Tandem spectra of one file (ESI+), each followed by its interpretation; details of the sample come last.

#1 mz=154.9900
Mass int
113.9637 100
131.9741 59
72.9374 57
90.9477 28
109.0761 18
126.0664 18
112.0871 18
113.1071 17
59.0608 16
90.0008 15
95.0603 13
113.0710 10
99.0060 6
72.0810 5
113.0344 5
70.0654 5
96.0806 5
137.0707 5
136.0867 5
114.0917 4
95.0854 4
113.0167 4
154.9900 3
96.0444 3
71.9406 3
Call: Reads as iron adduct ion (FeC4H7N2O+). It comes off at 5.4 min.

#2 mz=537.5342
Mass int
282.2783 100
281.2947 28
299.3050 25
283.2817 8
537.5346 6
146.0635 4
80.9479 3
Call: [M+H]+ of C34H68N2O2; a weak lead is N-[2-(hexadecanoylamino)ethyl]hexadecanamide, CCCCCCCCCCCCCCCC(=O)NCCNC(=O)CCCCCCCCCCCCCCC or something close to it. It comes off at 5.5 min.
Chance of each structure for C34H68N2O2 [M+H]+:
- N-[2-(hexadecanoylamino)ethyl]hexadecanamide, CCCCCCCCCCCCCCCC(=O)NCCNC(=O)CCCCCCCCCCCCCCC, p=0.68
- something else, p=0.32
Assigned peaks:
- 537.5346 = precursor
- 299.3050 = C18H39N2O+
- 282.2783 = C18H36NO+
- 281.2947 = C18H37N2+

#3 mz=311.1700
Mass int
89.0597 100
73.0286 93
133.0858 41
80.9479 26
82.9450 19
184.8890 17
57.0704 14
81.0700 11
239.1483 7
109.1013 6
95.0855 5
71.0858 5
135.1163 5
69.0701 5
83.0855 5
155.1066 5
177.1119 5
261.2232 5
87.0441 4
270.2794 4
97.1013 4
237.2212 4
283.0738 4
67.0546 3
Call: C13H27O8+; most likely C13H26O8 as [M+H]+. No structure assigned. It comes off at 5.5 min.
Chance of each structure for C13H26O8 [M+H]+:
- O=COCCOCCOCCOCCOCCOCCO, p=0.48
- O=C(O)CCOCCOCCOCCOCCOCCO, p=0.04
- something else, p=0.48
Assigned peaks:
- 239.1483 = C10H23O6+ loss of C3H4O2
- 177.1119 = C8H17O4+ loss of C5H10O4
- 155.1066 = C9H15O2+ loss of C4H12O6
- 135.1163 = C10H15+ loss of C3H12O8
- 133.0858 = C6H13O3+ loss of C7H14O5
- 109.1013 = C8H13+
- 97.1013 = C7H13+
- 95.0855 = C7H11+
- 89.0597 = C4H9O2+
- 87.0441 = C4H7O2+
- 83.0855 = C6H11+
- 81.0700 = C6H9+
- 73.0286 = C3H5O2+
- 71.0858 = C5H11+
- 69.0701 = C5H9+
- 57.0704 = C4H9+

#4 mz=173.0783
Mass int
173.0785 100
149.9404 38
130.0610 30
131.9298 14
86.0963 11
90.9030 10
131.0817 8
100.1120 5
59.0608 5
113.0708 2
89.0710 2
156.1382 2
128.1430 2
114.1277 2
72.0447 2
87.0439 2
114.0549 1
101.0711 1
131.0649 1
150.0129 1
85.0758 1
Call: Small ions: 113.0708 C5H9N2O+. It comes off at 5.5 min.

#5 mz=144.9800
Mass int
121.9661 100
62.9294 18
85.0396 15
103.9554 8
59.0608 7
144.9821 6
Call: Reads as inorganic or metal-containing ion. A better scan would help confirm this. It comes off at 5.5 min.

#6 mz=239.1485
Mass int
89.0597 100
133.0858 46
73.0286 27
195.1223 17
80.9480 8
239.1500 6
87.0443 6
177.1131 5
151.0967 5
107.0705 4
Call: [M+H]+ of C10H22O6, probably pentaethylene glycol, OCCOCCOCCOCCOCCO. It comes off at 5.6 min.
Chance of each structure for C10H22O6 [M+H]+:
- pentaethylene glycol, OCCOCCOCCOCCOCCO, p=0.88
- something else, p=0.12
Assigned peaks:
- 239.1500 = precursor
- 195.1223 = C8H19O5+ loss of C2H4O
- 177.1131 = C8H17O4+ loss of C2H6O2
- 151.0967 = C6H15O4+ loss of C4H8O2
- 133.0858 = C6H13O3+ loss of C4H10O3
- 107.0705 = C4H11O3+ loss of C6H12O3
- 89.0597 = C4H9O2+ loss of C6H14O4
- 87.0443 = C4H7O2+ loss of C6H16O4
- 73.0286 = C3H5O2+ loss of C7H18O4

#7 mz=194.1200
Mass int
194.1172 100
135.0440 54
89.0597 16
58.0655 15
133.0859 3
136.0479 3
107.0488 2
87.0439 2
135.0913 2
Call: C11H16NO2+; most likely C11H15NO2 as [M+H]+. No structure assigned. It comes off at 5.5 min.
Chance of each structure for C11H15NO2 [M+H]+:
- Butyl 4-aminobenzoate, CCCCOC(=O)c1ccc(N)cc1, p=0.20
- pentyl pyridine-4-carboxylate, CCCCCOC(=O)c1ccncc1, p=0.04
- something else, p=0.76
Assigned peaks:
- 194.1172 = precursor
- 135.0440 = C8H7O2+ loss of C3H9N
- 58.0655 = C3H8N+ loss of C8H8O2

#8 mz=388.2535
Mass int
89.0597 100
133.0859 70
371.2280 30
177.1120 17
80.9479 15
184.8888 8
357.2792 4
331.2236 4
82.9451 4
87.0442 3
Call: [M+NH4]+ of C16H34O9, probably Octaethylene glycol, OCCOCCOCCOCCOCCOCCOCCOCCO. It comes off at 5.5 min.
Chance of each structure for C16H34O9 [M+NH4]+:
- Octaethylene glycol, OCCOCCOCCOCCOCCOCCOCCOCCO, p=0.89
- something else, p=0.11
Assigned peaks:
- 371.2280 = C16H35O9+ loss of NH3
- 177.1120 = C8H17O4+
- 133.0859 = C6H13O3+
- 89.0597 = C4H9O2+

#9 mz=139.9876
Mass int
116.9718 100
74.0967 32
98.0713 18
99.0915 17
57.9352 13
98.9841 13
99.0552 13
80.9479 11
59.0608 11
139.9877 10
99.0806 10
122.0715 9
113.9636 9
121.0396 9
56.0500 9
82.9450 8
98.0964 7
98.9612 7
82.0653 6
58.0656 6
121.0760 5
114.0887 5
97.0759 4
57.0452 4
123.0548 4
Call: Reads as nickel adduct ion (NiC4H6N2+). It comes off at 5.5 min.

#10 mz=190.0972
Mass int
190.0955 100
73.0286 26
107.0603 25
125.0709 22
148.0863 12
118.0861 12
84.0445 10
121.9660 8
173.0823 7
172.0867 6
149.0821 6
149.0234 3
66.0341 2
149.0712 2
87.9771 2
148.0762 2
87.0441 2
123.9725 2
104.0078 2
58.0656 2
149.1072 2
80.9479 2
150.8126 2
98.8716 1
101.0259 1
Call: Neutral losses: H2O to 172.0867, C2H2O to 148.0863. Small ions: 148.0863 C8H10N3+, 107.0603 C6H7N2+, 84.0445 C4H6NO+, 66.0341 C4H4N+, 58.0656 C3H8N+. Possible markers: 84.0445 (glutamate or glutamine fragment). It comes off at 5.5 min.

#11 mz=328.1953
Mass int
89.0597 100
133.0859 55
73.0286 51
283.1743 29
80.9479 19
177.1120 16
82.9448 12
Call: [M+NH4]+ of C13H26O8, probably O=COCCOCCOCCOCCOCCOCCO. It comes off at 5.4 min.
Chance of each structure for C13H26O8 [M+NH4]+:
- O=COCCOCCOCCOCCOCCOCCO, p=0.75
- something else, p=0.25
Assigned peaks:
- 283.1743 = C12H27O7+ loss of CH3NO
- 177.1120 = C8H17O4+ loss of C5H13NO4
- 133.0859 = C6H13O3+ loss of C7H17NO5
- 89.0597 = C4H9O2+
- 73.0286 = C3H5O2+

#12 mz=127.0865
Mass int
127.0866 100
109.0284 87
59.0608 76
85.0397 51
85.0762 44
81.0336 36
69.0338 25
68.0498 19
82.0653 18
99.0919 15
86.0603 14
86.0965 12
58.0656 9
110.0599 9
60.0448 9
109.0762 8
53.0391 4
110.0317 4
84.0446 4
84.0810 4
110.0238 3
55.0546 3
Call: C6H11N2O+; most likely C6H10N2O as [M+H]+. No structure assigned. It comes off at 5.5 min.
Chance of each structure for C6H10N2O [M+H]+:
- 2,4-dimethyl-4,5-dihydro-1H-pyrimidin-6-one, CC1=NC(C)CC(=O)N1, p=0.51
- 2,5-dimethyl-4,5-dihydro-1H-pyrimidin-6-one, CC1=NCC(C)C(=O)N1, p=0.12
- 2-methyl-1,4,5,6-tetrahydro-1,3-diazepin-7-one, CC1=NCCCC(=O)N1, p=0.05
- something else, p=0.32
Assigned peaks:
- 127.0866 = precursor
- 110.0599 = C6H8NO+ loss of NH3
- 109.0762 = C6H9N2+ loss of H2O
- 99.0919 = C5H11N2+ loss of CO
- 86.0603 = C4H8NO+ loss of C2H3N
- 85.0762 = C4H9N2+ loss of C2H2O
- 85.0397 = C3H5N2O+ loss of C3H6
- 84.0810 = C5H10N+ loss of HNCO
- 84.0446 = C4H6NO+ loss of C2H5N
- 82.0653 = C5H8N+ loss of CH3NO
- 81.0336 = C5H5O+ loss of CH6N2
- 69.0338 = C4H5O+ loss of C2H6N2
- 68.0498 = C4H6N+ loss of C2H5NO
- 60.0448 = C2H6NO+ loss of C4H5N
- 59.0608 = C2H7N2+ loss of C4H4O
- 58.0656 = C3H8N+ loss of C3H3NO
- 53.0391 = C4H5+ loss of C2H6N2O

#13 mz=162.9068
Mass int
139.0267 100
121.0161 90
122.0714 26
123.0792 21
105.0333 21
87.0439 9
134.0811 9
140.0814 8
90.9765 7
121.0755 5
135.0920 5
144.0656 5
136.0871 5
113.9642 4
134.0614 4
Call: Not annotated. It comes off at 5.5 min.

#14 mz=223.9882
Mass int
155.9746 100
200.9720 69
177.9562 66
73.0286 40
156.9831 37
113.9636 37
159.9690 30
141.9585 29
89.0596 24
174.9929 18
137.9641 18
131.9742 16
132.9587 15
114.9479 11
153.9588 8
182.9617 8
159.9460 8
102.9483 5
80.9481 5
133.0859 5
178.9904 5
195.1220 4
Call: Reads as inorganic or metal-containing ion. It comes off at 5.5 min.

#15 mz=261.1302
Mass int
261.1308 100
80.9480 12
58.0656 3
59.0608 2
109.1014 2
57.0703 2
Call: Ion formula C10H22NaO6+; adduct and structure open. Another ion of the same compound would help confirm this. It comes off at 5.4 min.

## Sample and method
Source given for the study: environmental samples
Mass spectrometer: Q Exactive
Preparation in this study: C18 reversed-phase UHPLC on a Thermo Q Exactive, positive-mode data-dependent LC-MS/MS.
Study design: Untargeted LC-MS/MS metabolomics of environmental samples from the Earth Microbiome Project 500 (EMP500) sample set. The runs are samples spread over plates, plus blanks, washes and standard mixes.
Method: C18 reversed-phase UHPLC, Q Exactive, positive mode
Study: EMP 500 Metabolomics
